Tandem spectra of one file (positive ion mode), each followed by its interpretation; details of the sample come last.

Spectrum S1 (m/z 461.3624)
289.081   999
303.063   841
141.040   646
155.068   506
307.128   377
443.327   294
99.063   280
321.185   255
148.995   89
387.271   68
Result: Best ion formula, uncertain: C29H49O4+. A better scan would help confirm this. Much of the strong signal is not assigned to this ion. Retention 86.7 min.

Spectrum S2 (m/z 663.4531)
495.266   999 = C30H40O4P+
551.328   625 = C34H48O4P+
607.391   162 = C38H56O4P+ (C4H8 lost)
439.203   147 = C26H32O4P+
Result: [M+H]+ of C42H63O4P, probably Tris(2,4-di-tert-butylphenyl)phosphate, CC(C)(C)c1ccc(OP(=O)(Oc2ccc(C(C)(C)C)cc2C(C)(C)C)Oc2ccc(C(C)(C)C)cc2C(C)(C)C)c(C(C)(C)C)c1. Likely class: Organic phosphoric acids and derivatives. Estimated probability 0.80. Retention 85.8 min.
Chance of each structure for C42H63O4P [M+H]+: Tris(2,4-di-tert-butylphenyl)phosphate, CC(C)(C)c1ccc(OP(=O)(Oc2ccc(C(C)(C)C)cc2C(C)(C)C)Oc2ccc(C(C)(C)C)cc2C(C)(C)C)c(C(C)(C)C)c1 0.80 | tris(3,5-ditert-butylphenyl) phosphate, CC(C)(C)c1cc(OP(=O)(Oc2cc(C(C)(C)C)cc(C(C)(C)C)c2)Oc2cc(C(C)(C)C)cc(C(C)(C)C)c2)cc(C(C)(C)C)c1 0.04 | not listed 0.16

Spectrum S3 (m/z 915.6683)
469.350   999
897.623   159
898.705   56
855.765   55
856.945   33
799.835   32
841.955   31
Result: Best ion formula, uncertain: C56H92NaO8+. Estimated probability 0.55. Retention 87.6 min.

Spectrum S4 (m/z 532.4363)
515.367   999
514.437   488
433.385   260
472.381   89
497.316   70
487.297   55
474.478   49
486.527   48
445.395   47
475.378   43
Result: Best ion formula, uncertain: C33H58NO4+. A better scan would help confirm this. Much of the strong signal is not assigned to this ion. Retention 85.9 min.

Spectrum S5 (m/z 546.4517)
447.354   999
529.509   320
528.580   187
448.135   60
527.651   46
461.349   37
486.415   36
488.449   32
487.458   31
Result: Best ion formula, uncertain: C34H60NO4+. Retention 86.6 min.

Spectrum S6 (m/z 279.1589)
149.023   999 = C8H5O3+
201.046   566
137.096   471 = C9H13O+
109.101   379 = C8H13+
121.101   308 = C9H13+
219.057   300
135.117   281 = C10H15+
123.080   274 = C8H11O+
95.086   243 = C7H11+
123.117   230 = C9H15+
Result: C16H23O4+; most likely C16H22O4 as [M+H]+. No structure assigned. Estimated probability 0.73. Retention 85.2 min.
Chance of each structure for C16H22O4 [M+H]+: Dibutyl phthalate, CCCCOC(=O)c1ccccc1C(=O)OCCCC 0.09 | Octyl hydrogen phthalate, CCCCCCCCOC(=O)c1ccccc1C(=O)O 0.03 | not listed 0.88

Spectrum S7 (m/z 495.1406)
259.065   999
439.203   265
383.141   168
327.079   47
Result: Candidate ion formulas, none certain: C20H28N2NaO9S+ (80% of fragment height). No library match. Retention 87.6 min.

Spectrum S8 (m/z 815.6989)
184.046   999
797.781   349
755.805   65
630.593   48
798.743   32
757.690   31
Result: Best ion formula, uncertain: C47H96N2O6P+. A better scan would help confirm this. Much of the strong signal is not assigned to this ion. Retention 87.5 min.

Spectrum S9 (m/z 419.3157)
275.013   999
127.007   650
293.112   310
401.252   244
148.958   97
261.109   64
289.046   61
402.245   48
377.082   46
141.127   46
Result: Best ion formula, uncertain: C26H43O4+. A better scan would help confirm this. Much of the strong signal is not assigned to this ion. Retention 85.2 min.

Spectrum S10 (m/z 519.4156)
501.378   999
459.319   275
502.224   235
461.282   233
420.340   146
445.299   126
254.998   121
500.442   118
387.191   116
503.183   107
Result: Best ion formula, uncertain: C31H55N2O4+. A better scan would help confirm this. Retention 85.7 min.

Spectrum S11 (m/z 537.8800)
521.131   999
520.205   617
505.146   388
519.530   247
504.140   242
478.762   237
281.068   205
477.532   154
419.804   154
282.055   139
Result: Likely inorganic or metal-containing ion. A better scan would help confirm this. Estimated probability 0.78. Retention 87.0 min.

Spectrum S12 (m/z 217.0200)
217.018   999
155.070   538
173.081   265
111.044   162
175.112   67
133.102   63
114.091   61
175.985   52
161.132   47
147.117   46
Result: No formula scored well. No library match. Retention 85.6 min.

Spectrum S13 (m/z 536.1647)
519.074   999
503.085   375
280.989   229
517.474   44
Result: Likely siloxane background ion. A better scan would help confirm this. Estimated probability 0.93. Retention 85.2 min.

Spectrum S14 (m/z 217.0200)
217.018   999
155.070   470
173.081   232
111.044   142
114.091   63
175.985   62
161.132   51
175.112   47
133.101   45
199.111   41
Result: No formula scored well. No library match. Retention 87.7 min.

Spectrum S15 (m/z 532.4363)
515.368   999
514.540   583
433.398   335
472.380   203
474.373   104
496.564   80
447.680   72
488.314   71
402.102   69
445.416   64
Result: Best ion formula, uncertain: C33H58NO4+. A better scan would help confirm this. Much of the strong signal is not assigned to this ion. Retention 86.9 min.

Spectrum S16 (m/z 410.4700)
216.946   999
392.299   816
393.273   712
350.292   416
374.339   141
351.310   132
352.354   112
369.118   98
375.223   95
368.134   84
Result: Best ion formula, uncertain: C28H60N+. A better scan would help confirm this. Retention 87.6 min.

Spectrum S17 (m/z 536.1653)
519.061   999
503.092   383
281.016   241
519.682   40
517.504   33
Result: Likely siloxane background ion. A better scan would help confirm this. Estimated probability 0.93. Retention 87.3 min.

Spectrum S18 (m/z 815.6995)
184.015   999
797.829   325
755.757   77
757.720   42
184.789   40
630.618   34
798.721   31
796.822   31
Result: Best ion formula, uncertain: C47H96N2O6P+. Retention 86.5 min.

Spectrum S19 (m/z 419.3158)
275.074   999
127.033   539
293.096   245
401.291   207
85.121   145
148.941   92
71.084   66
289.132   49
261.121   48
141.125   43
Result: Best ion formula, uncertain: C26H43O4+. A better scan would help confirm this. Much of the strong signal is not assigned to this ion. Retention 87.2 min.

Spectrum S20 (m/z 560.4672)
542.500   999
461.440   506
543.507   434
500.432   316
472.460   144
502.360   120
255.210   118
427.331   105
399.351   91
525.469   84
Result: Best ion formula, uncertain: C35H62NO4+. A better scan would help confirm this. Retention 87.2 min.

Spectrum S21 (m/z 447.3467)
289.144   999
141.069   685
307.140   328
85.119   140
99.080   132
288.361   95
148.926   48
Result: Best ion formula, uncertain: C28H47O4+. Much of the strong signal is not assigned to this ion. Retention 87.1 min.

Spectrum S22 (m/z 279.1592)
149.023   999 = C8H5O3+
137.096   291 = C9H13O+
109.101   277 = C8H13+
261.220   244
95.086   226 = C7H11+
116.968   198
121.101   193 = C9H13+
123.081   192 = C8H11O+
123.117   179 = C9H15+
135.116   153 = C10H15+
Result: C16H23O4+; most likely C16H22O4 as [M+H]+. No structure assigned. Estimated probability 0.94. Retention 87.3 min.
Chance of each structure for C16H22O4 [M+H]+: Dibutyl phthalate, CCCCOC(=O)c1ccccc1C(=O)OCCCC 0.25 | Diisobutyl phthalate, CC(C)COC(=O)c1ccccc1C(=O)OCC(C)C 0.09 | MEHP, CCCCC(CC)COC(=O)c1ccccc1C(=O)O 0.06 | Octyl hydrogen phthalate, CCCCCCCCOC(=O)c1ccccc1C(=O)O 0.05 | not listed 0.55

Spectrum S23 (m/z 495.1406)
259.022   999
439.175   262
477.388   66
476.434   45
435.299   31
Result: Candidate ion formulas, none certain: C25H28KO8+ (54% of fragment height). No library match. Retention 86.6 min.

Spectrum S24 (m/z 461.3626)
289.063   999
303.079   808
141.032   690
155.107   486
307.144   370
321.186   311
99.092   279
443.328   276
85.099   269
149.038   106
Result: Best ion formula, uncertain: C29H49O4+. A better scan would help confirm this. Much of the strong signal is not assigned to this ion. Retention 87.8 min.

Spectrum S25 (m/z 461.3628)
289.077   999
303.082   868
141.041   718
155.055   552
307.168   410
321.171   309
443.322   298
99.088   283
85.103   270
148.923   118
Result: Ion formula C29H49O4+; adduct and structure open. A better scan would help confirm this. Much of the strong signal is not assigned to this ion. Retention 85.7 min.

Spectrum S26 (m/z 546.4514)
447.409   999 = C29H53NO2+•
529.389   331
528.553   174
488.501   41
511.316   36
486.544   34
461.326   32
416.390   31
537.798   31
527.627   31
Result: Best ion formula, uncertain: C34H60NO4+. A better scan would help confirm this. Estimated probability 0.77. Retention 87.6 min.

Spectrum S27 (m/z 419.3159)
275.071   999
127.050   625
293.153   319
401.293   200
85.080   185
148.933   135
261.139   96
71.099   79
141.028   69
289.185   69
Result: Best ion formula, uncertain: C26H43O4+. A better scan would help confirm this. Much of the strong signal is not assigned to this ion. Retention 86.2 min.

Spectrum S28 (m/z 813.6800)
183.992   999 = C7H5O4P+•
795.698   390
628.586   145
753.654   61 = C46H90O5P+ (CH4N2O lost)
754.742   59
796.765   36
739.607   36
728.730   31
Result: Best ion formula, uncertain: C47H94N2O6P+. A better scan would help confirm this. Estimated probability 0.66. Retention 85.3 min.

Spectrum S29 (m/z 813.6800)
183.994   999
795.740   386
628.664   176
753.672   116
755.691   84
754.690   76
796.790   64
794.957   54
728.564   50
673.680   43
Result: Best ion formula, uncertain: C47H94N2O6P+. Retention 86.4 min.

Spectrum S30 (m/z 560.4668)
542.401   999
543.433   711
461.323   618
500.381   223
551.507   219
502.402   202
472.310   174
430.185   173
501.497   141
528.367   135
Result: Best ion formula, uncertain: C35H62NO4+. A better scan would help confirm this. Much of the strong signal is not assigned to this ion. Retention 86.2 min.

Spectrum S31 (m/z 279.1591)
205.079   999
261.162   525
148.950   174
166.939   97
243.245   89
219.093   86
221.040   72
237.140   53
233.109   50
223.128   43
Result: Ion formula C16H23O4+; adduct and structure open. A better scan would help confirm this. Much of the strong signal is not assigned to this ion. Retention 86.3 min.

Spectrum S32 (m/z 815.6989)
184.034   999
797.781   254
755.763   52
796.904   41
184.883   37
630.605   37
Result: Best ion formula, uncertain: C47H96N2O6P+. A better scan would help confirm this. Much of the strong signal is not assigned to this ion. Retention 85.5 min.

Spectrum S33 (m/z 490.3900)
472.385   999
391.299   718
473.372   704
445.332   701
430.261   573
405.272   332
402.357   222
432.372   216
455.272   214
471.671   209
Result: Best ion formula, uncertain: C30H52NO4+. Retention 87.0 min.

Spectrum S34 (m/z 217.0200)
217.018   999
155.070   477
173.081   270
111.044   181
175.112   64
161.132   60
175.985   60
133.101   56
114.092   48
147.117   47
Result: No formula scored well. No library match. Retention 86.6 min.

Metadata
Sample origin: Mus musculus
MS platform: LTQ Orbitrap Velos
Time: 4 days
Method: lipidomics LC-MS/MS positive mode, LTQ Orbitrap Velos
Material: lung
Title: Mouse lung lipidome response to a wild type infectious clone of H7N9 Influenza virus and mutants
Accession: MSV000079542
